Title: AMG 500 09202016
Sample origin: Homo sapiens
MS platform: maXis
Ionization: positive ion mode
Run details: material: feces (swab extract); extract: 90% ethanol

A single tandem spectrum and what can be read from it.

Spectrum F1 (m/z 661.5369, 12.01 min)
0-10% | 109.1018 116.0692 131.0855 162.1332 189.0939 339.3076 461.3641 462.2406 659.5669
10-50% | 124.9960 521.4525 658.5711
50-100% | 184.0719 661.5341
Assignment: Small ions: 131.0855 C10H11+, 116.0692 C5H10NO2+.
